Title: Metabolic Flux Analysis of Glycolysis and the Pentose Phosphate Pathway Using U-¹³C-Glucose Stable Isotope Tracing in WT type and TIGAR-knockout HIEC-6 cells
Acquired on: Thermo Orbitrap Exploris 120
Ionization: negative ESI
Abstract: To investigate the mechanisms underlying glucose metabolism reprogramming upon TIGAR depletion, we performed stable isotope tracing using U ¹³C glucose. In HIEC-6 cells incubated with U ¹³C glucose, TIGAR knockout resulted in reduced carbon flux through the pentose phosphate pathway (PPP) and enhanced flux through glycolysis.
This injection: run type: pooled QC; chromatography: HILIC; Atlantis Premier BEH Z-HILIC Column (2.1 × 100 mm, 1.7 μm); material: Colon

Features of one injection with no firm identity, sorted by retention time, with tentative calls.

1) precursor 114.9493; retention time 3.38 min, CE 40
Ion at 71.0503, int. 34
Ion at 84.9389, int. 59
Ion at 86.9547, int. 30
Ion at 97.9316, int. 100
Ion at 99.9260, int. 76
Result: Likely inorganic or metal-containing ion. The spectrum may be mixed.

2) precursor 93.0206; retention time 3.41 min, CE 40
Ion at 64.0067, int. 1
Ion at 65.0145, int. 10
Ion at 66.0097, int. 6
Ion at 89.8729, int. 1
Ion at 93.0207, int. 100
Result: Likely formula C3H2N4 ([M-H]-, ion C3HN4-).

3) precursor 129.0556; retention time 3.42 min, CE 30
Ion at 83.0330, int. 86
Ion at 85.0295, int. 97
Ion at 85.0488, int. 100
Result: Composition C6H9O3-; not identified further. The spectrum may be mixed.

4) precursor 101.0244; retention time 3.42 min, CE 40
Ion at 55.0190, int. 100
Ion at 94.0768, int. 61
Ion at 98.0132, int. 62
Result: Composition C4H5O3-; not identified further. The spectrum may be mixed.

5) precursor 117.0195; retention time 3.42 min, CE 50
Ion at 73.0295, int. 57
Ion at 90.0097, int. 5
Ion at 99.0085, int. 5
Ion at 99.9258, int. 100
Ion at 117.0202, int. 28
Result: Composition C4H5O4-; not identified further. The spectrum may be mixed.

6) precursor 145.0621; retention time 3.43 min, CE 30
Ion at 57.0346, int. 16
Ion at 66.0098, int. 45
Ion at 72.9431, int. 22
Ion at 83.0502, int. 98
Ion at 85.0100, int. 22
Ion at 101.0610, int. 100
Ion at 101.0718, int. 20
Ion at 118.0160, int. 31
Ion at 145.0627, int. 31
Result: Likely formula C5H10N2O3 ([M-H]-, ion C5H9N2O3-). The spectrum may be mixed.

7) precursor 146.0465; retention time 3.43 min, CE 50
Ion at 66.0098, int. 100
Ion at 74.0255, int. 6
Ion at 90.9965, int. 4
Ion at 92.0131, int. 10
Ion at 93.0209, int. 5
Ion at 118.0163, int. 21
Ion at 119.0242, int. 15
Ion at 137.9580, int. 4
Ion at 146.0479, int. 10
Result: Composition C5H8NO4-; not identified further. The spectrum may be mixed.

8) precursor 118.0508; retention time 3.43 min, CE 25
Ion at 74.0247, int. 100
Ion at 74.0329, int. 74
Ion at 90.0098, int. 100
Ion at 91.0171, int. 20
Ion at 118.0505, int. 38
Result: Composition C4H8NO3-; not identified further. The spectrum may be mixed.

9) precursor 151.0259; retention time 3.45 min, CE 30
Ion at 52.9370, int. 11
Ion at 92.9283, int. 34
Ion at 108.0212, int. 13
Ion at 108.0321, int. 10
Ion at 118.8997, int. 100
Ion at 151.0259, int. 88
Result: Composition C5H3N4O2-; not identified further. The spectrum may be mixed.

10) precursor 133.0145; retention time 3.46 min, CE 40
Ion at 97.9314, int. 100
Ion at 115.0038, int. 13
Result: Ion formula probably C4H5O5-. A better scan would help confirm this. The spectrum may be mixed.

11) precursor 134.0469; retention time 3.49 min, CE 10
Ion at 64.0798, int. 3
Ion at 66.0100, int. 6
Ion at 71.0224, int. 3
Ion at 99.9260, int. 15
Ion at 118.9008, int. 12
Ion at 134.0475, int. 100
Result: Composition C5H4N5-; not identified further. A better scan would help confirm this. The spectrum may be mixed.

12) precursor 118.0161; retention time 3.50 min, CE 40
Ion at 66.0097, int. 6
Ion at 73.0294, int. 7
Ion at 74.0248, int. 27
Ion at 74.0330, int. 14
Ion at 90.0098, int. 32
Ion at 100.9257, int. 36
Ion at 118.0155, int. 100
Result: Ion formula probably C4N5-.

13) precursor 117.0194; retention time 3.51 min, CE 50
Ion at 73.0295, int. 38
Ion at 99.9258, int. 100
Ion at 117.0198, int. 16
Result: Composition C4H5O4-; not identified further. The spectrum may be mixed.

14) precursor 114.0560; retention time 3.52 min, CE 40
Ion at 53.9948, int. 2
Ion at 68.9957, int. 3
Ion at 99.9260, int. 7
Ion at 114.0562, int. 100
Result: Ion formula probably C5H8NO2-.

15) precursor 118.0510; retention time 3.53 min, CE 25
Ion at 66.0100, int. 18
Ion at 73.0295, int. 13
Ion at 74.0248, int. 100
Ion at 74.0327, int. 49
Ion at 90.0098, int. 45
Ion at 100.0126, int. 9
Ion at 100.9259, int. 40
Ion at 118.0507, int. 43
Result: Composition C4H8NO3-; not identified further. The spectrum may be mixed.

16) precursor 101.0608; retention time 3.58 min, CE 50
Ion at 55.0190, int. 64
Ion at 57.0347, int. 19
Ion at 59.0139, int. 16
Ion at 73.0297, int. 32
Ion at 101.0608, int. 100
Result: Tentatively Ethyl propionate, CCOC(=O)CC (C5H10O2, [M-H]-). The spectrum may be mixed.
Peak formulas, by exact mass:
- m/z 101.0608 C5H9O2- (precursor)
- m/z 73.0297 C3H5O2-
- m/z 59.0139 C2H3O2-
- m/z 57.0347 C3H5O-
- m/z 55.0190 C3H3O-
Ranked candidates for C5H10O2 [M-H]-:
- 63% Ethyl propionate, CCOC(=O)CC
- 4% 2-methylbutanoate, CCC(C)C(=O)O
- 33% not listed

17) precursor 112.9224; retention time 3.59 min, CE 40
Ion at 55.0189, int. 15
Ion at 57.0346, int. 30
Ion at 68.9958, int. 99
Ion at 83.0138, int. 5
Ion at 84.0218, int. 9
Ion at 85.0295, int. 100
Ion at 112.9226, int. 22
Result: No confident match or formula. The spectrum may be mixed.

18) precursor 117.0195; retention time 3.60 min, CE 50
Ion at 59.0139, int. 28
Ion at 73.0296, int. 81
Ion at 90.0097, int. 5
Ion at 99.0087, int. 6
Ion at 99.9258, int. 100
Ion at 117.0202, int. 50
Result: Composition C4H5O4-; not identified further. The spectrum may be mixed.
Peak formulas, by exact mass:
- m/z 117.0202 C4H5O4- (precursor)
- m/z 99.0087 C4H3O3-
- m/z 73.0296 C3H5O2-
- m/z 59.0139 C2H3O2-

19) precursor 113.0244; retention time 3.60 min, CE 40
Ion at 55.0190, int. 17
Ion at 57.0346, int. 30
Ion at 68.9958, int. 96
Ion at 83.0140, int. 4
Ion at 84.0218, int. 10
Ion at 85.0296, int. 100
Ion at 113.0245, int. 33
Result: Likely formula C5H6O3 ([M-H]-, ion C5H5O3-). The spectrum may be mixed.
Peak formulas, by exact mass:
- m/z 113.0245 C5H5O3- (precursor)
- m/z 85.0296 C4H5O2-
- m/z 83.0140 C4H3O2-
- m/z 57.0346 C3H5O-
- m/z 55.0190 C3H3O-
Ranked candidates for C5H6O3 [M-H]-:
- 34% CC1=C(O)C(=O)CO1
- 5% 2-oxopent-4-enoate, C=CCC(=O)C(=O)O
- 4% 3-hydroxy-4-methyl-2H-furan-5-one, CC1=C(O)COC1=O
- 4% 5-hydroxy-2-oxopent-3-enal, O=CC(=O)C=CCO
- 4% 1,5-dihydroxypenta-1,4-dien-3-one, O=C(C=CO)C=CO
- 49% not listed
